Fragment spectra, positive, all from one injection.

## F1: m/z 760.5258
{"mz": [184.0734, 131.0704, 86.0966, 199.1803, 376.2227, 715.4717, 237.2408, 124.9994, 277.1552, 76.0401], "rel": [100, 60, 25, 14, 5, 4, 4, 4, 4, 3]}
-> Tentative composition C42H76NNaO7P+. Class: Glycerophospholipids. This scan alone may not settle the call. (p = 0.76). Observed at 303 s.
Peak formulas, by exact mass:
- 715.4717 = C40H69NaO7P+ (loss of C2H7N)
- 131.0704 = C6H11O3+
- 86.0966 = C5H12N+

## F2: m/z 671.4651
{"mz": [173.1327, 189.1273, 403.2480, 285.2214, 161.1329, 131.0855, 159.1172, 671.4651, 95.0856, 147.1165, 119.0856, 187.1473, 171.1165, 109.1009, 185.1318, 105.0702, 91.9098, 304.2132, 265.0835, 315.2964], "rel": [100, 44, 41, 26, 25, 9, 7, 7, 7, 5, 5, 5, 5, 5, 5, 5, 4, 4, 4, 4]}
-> By mass alone: 173.1327 C13H17+, 161.1329 C12H17+, 159.1172 C12H15+, 131.0855 C10H11+, 119.0856 C9H11+, 95.0856 C7H11+. Tentative formulas, best first: C37H68O8P+ (91% of fragment height). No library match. Observed at 378 s.

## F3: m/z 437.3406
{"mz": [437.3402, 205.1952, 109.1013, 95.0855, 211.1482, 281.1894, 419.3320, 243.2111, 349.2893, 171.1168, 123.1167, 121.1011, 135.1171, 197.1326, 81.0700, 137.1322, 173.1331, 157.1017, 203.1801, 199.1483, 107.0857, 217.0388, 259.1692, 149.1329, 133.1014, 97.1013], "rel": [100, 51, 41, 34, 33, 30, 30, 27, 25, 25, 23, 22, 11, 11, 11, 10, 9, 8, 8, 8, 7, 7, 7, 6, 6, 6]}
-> Tentative composition C30H45O2+. (p = 0.65). Observed at 364 s.
Peak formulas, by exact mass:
- 437.3402 = C30H45O2+ (precursor)
- 419.3320 = C30H43O+ (loss of H2O)
- 349.2893 = C26H37+ (loss of C4H8O2)
- 281.1894 = C20H25O+
- 259.1692 = C17H23O2+
- 243.2111 = C18H27+
- 211.1482 = C16H19+
- 205.1952 = C15H25+
- 203.1801 = C15H23+
- 199.1483 = C15H19+
- 197.1326 = C15H17+
- 173.1331 = C13H17+
- 171.1168 = C13H15+
- 157.1017 = C12H13+
- 149.1329 = C11H17+
- 137.1322 = C10H17+
- 135.1171 = C10H15+
- 133.1014 = C10H13+
- 123.1167 = C9H15+
- 121.1011 = C9H13+
- 109.1013 = C8H13+
- 107.0857 = C8H11+
- 97.1013 = C7H13+
- 95.0855 = C7H11+
- 81.0700 = C6H9+

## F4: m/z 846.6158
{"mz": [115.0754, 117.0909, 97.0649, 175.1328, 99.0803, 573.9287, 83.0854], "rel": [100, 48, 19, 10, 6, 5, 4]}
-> Tentative composition C42H88NO15+. (p = 0.65). Observed at 315 s.
Peak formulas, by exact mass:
- 175.1328 = C9H19O3+
- 117.0909 = C6H13O2+
- 115.0754 = C6H11O2+
- 99.0803 = C6H11O+
- 97.0649 = C6H9O+
- 83.0854 = C6H11+
Structure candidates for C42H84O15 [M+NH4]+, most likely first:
- CC(O)COC(C)COC(C)COC(C)COC(C)COC(C)COC(C)COC(C)COC(C)COC(C)COC(C)COC(C)COC(C)COCC1CO1 (in silico) (0.15)
- not listed (0.85)

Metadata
The study covers: Pseudomonas, Bacillus, Melon
Mass spectrometer: Q Exactive
Material: soil
Treatment: Pseudomonas 3610
Title: bacterized plants
